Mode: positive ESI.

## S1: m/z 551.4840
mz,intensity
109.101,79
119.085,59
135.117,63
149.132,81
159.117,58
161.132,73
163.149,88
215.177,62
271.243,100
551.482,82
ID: By mass alone: 161.132 C12H17+, 159.117 C12H15+, 149.132 C11H17+, 135.117 C10H15+, 119.085 C9H11+, 109.101 C8H13+. Retention time: 11.3 min.

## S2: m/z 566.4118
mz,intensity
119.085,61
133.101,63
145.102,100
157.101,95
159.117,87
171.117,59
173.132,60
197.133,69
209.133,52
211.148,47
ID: By mass alone: 173.132 C13H17+, 171.117 C13H15+, 159.117 C12H15+, 157.101 C12H13+, 133.101 C10H13+. Retention time: 9.8 min.

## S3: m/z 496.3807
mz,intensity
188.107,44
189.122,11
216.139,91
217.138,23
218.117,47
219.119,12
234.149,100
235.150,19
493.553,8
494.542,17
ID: Formula candidates: C32H50NO3+ 0.25. Retention time: 10.4 min.

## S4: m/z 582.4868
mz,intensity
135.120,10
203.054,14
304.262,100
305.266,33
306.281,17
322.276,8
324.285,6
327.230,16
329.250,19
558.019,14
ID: Likely the lipid Cer 36:4;O2 (C36H65NO3, [M+Na]+). This ion alone may not settle the call. Retention time: 10.7 min.
Assigned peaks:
- 304.262 C18H35NNaO+
- 327.230 C20H32NaO2+

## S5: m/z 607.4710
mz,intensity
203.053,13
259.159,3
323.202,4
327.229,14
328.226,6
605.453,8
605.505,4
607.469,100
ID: Best ion formula, uncertain: C38H64NaO4+. Retention time: 11.2 min.

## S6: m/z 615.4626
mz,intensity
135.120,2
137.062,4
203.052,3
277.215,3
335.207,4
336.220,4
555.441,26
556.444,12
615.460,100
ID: Best ion formula, uncertain: C38H63O6+. Retention time: 10.4 min.

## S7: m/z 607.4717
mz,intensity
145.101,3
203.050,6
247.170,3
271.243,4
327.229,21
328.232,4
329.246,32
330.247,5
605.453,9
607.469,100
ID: Best ion formula, uncertain: C38H64NaO4+. A better scan would help confirm this. Retention time: 10.5 min.
Assigned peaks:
- 145.101 C11H13+
- 247.170 C16H23O2+
- 327.229 C20H32NaO2+
- 329.246 C20H34NaO2+
- 607.469 precursor
Chance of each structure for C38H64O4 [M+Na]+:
- CCCCCC=CCC=CCC=CCC=CCCCC(=O)OC(CC=CCCCCCCCC(=O)O)CCCCCC (0.18)
- CCC=CCC=CCC=CC(CCCCCCCCC(=O)O)OC(=O)CCCCCCCC=CCC=CCCCCC (0.11)
- CCC=CCC=CCC=CCCCCCCCCCC(=O)OC(C=CCC=CCCCCC)CCCCCCC(=O)O (0.06)
- something else (0.65)

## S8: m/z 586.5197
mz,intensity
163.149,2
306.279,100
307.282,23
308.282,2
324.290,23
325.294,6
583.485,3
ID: Likely formula C38H67NO3 ([M+H]+, ion C38H68NO3+). Likely class: Fatty Acyls. Retention time: 11.3 min.
Assigned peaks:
- 306.279 C20H36NO+
- 324.290 C20H38NO2+
Chance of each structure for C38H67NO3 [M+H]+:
- CCCCCC=CCC=CCCCCCCCC(=O)NCCOC(=O)CCCCCCCC=CCC=CCCCCC (in silico) (0.17)
- CCCCCC=CCC=CCCCCCCCC(=O)N(CCO)C(=O)CCCCCCCC=CCC=CCCCCC (0.14)
- something else (0.69)

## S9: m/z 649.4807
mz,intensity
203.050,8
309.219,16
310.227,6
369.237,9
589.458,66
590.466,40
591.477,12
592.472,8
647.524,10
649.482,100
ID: Best ion formula, uncertain: C40H66NaO5+. Retention time: 10.9 min.
Assigned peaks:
- 309.219 C20H30NaO+
- 589.458 C38H62NaO3+ (C2H4O2 lost)
- 590.466 C38H63NaO3+•
- 591.477 C40H63O3+ (H3NaO2 lost)
- 649.482 precursor

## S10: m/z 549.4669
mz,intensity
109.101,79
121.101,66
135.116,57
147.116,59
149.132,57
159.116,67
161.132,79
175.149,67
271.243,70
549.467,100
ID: Likely formula C38H60O2 ([M+H]+, ion C38H61O2+). Retention time: 11.0 min.
Assigned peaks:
- 109.101 C8H13+
- 121.101 C9H13+
- 135.116 C10H15+
- 147.116 C11H15+
- 149.132 C11H17+
- 159.116 C12H15+
- 161.132 C12H17+
- 175.149 C13H19+
- 271.243 C20H31+
- 549.467 precursor

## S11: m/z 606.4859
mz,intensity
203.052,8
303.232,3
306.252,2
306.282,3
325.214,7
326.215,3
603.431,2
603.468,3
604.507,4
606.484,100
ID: Best ion formula, uncertain: C38H65NNaO3+. This ion alone may not settle the call. Retention time: 11.0 min.

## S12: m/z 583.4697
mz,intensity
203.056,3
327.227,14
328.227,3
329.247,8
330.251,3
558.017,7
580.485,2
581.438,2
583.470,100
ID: Best ion formula, uncertain: C36H64NaO4+. This ion alone may not settle the call. Retention time: 10.8 min.

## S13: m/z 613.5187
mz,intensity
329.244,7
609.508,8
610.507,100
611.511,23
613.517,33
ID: Likely inorganic or metal-containing ion. Retention time: 11.4 min.

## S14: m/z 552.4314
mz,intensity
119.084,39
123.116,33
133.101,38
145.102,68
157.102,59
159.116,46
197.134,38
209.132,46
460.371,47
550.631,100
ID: By mass alone: 157.102 C12H13+, 145.102 C11H13+, 133.101 C10H13+. Retention time: 11.1 min.

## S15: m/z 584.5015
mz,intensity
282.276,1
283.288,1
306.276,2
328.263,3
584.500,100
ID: Best ion formula, uncertain: C36H67NNaO3+. This ion alone may not settle the call. Retention time: 11.8 min.

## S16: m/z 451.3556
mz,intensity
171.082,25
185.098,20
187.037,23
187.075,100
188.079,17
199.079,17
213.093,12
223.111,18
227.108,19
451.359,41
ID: Composition C29H48NaO2+; not identified further. This ion alone may not settle the call. Retention time: 10.6 min.

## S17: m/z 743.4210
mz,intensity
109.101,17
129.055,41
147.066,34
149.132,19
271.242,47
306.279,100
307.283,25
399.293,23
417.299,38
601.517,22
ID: By mass alone: 149.132 C11H17+, 129.055 C6H9O3+, 109.101 C8H13+. Retention time: 9.7 min.

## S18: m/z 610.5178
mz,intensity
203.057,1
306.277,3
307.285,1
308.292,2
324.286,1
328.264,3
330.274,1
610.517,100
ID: Likely formula C38H69NO3 ([M+Na]+, ion C38H69NNaO3+). Likely class: Fatty Acyls. This ion alone may not settle the call. Retention time: 11.9 min.
Assigned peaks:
- 306.277 C18H37NNaO+
- 308.292 C18H39NNaO+
- 328.264 C22H34NO+
- 610.517 precursor

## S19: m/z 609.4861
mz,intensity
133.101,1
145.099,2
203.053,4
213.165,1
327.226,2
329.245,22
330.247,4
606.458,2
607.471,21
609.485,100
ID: Likely formula C38H66O4 ([M+Na]+, ion C38H66NaO4+). Retention time: 10.5 min.

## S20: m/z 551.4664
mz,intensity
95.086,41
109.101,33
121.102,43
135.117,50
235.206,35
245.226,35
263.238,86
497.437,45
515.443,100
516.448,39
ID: Best ion formula, uncertain: C34H63O5+. Retention time: 9.9 min.
Assigned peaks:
- 95.086 C7H11+
- 109.101 C8H13+
- 121.102 C9H13+
- 135.117 C10H15+
- 235.206 C16H27O+
- 245.226 C18H29+
- 263.238 C18H31O+

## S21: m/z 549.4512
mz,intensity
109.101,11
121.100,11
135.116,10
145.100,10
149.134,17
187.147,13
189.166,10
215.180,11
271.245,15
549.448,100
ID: Best ion formula, uncertain: C32H62NaO5+. This ion alone may not settle the call. Retention time: 10.3 min.

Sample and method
Source given for the study: food metagenome
Acquired on: maXis
Sample metadata: material: food; extract: ethanol-water; method: C18 reverse phase, positive ESI, maXis Impact HD
Project: GFOP - Food - Plate1-26;28
MassIVE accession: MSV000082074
